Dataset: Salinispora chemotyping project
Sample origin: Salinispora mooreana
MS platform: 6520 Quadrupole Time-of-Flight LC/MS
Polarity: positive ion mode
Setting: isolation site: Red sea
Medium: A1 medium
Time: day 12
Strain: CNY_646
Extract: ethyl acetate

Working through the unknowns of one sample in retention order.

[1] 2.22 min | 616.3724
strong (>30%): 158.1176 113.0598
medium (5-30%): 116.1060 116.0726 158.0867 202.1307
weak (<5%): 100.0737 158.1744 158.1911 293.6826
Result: Best ion formula, uncertain: C31H54NO11+.
Peak formulas, by exact mass: 113.0598 C6H9O2+ | 116.1060 C6H14NO+ | 158.1176 C8H16NO2+

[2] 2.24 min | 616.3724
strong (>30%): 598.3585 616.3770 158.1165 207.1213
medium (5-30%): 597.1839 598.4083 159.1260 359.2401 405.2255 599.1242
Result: Mass differences fit H2O to 598.3585. No confident formula. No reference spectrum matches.

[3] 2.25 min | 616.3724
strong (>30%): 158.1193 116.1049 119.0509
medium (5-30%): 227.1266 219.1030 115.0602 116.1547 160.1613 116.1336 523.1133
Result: Best ion formula, uncertain: C31H54NO11+. This scan alone may not settle the call. Some main peaks are unassigned, so the spectrum may be mixed.

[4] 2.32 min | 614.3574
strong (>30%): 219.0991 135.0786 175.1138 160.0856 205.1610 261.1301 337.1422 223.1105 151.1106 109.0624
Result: No confident formula. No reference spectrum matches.

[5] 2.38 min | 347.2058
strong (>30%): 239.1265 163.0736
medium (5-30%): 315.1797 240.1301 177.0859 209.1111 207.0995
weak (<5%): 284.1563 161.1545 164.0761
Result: Tentatively COCNc1nc(N(COC)COC)nc(N(COC)COC)n1 (C13H26N6O5, [M+H]+).
Peak formulas, by exact mass: 177.0859 C6H13N2O4+ | 239.1265 C11H17N3O3+•
Chance of each structure for C13H26N6O5 [M+H]+: 0.69 COCNc1nc(N(COC)COC)nc(N(COC)COC)n1 | 0.31 something else

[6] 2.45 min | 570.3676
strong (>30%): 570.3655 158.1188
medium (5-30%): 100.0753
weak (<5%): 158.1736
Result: Composition C30H52NO9+; not identified further. This scan alone may not settle the call.

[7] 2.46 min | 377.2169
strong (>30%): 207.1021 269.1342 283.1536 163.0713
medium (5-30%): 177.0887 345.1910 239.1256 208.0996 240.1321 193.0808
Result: Likely COCN(CO)c1nc(N(COC)COC)nc(N(COC)COC)n1 (C14H28N6O6, [M+H]+).
Peak formulas, by exact mass: 177.0887 C7H9N6+ | 193.0808 C6H13N2O5+ | 283.1536 C13H21N3O4+•
Chance of each structure for C14H28N6O6 [M+H]+: 0.76 COCN(CO)c1nc(N(COC)COC)nc(N(COC)COC)n1 | 0.05 COCN(COC)c1nc(N(COC)COC)nc(N(COC)OC)n1 | 0.19 something else

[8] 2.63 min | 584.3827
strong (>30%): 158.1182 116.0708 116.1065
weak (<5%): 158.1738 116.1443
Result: Fragments with one fitting formula: 158.1182 C8H16NO2+, 116.0708 C5H10NO2+. Ranked ion formulas (unconfirmed): C31H54NO9+ 0.17. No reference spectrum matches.

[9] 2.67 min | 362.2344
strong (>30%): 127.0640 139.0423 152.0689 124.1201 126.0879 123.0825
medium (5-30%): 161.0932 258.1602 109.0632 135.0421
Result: Best ion formula, uncertain: C21H32NO4+. This scan alone may not settle the call. Some main peaks are unassigned, so the spectrum may be mixed.

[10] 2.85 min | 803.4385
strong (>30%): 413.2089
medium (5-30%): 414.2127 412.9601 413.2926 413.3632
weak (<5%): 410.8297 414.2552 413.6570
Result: Tentatively Hexa(methoxymethyl)melamine, COCN(COC)c1nc(N(COC)COC)nc(N(COC)COC)n1 (C15H30N6O6, [2M+Na]+). This ion alone may not settle the call.

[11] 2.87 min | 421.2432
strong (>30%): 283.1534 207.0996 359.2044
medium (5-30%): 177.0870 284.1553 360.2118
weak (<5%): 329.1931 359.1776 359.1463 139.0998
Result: Likely COCOCN(COC)c1nc(N(COC)COC)nc(N(COC)COC)n1 (C16H32N6O7, [M+H]+). Likely class: Organonitrogen compounds.
Peak formulas, by exact mass: 329.1931 C13H25N6O4+ | 359.2044 C14H27N6O5+
Chance of each structure for C16H32N6O7 [M+H]+: 0.74 COCOCN(COC)c1nc(N(COC)COC)nc(N(COC)COC)n1 | 0.26 something else

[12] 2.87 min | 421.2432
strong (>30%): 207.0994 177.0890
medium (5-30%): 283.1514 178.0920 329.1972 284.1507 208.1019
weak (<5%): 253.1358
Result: Likely COCOCN(COC)c1nc(N(COC)COC)nc(N(COC)COC)n1 (C16H32N6O7, [M+H]+). Likely class: Organonitrogen compounds.
Peak formulas, by exact mass: 207.0994 C8H11N6O+
Chance of each structure for C16H32N6O7 [M+H]+: 0.75 COCOCN(COC)c1nc(N(COC)COC)nc(N(COC)COC)n1 | 0.25 something else

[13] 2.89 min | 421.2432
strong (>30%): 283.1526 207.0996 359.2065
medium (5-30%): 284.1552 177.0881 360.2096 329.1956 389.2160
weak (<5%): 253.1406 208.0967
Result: Likely COCOCN(COC)c1nc(N(COC)COC)nc(N(COC)COC)n1 (C16H32N6O7, [M+H]+).
Peak formulas, by exact mass: 177.0881 C7H9N6+ | 253.1406 C9H21N2O6+ | 389.2160 C15H29N6O6+
Chance of each structure for C16H32N6O7 [M+H]+: 0.74 COCOCN(COC)c1nc(N(COC)COC)nc(N(COC)COC)n1 | 0.26 something else

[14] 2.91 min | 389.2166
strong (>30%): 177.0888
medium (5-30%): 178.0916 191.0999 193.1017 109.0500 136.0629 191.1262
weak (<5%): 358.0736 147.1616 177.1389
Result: Likely formula C15H28N6O6 ([M+H]+, ion C15H29N6O6+). This scan alone may not settle the call.
Peak formulas, by exact mass: 177.0888 C7H9N6+
Chance of each structure for C15H28N6O6 [M+H]+: 0.07 COCN(COC)c1nc(N(COC)COC)nc(N2COC(C)OC2)n1 | 0.05 COCN(CC=O)c1nc(N(COC)COC)nc(N(COC)COC)n1 | 0.88 something else

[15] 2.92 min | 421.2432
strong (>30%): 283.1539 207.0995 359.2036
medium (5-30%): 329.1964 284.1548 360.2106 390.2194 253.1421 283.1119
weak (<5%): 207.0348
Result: Likely COCOCN(COC)c1nc(N(COC)COC)nc(N(COC)COC)n1 (C16H32N6O7, [M+H]+).
Peak formulas, by exact mass: 207.0995 C8H11N6O+ | 329.1964 C15H27N3O5+• | 359.2036 C14H27N6O5+
Chance of each structure for C16H32N6O7 [M+H]+: 0.73 COCOCN(COC)c1nc(N(COC)COC)nc(N(COC)COC)n1 | 0.27 something else
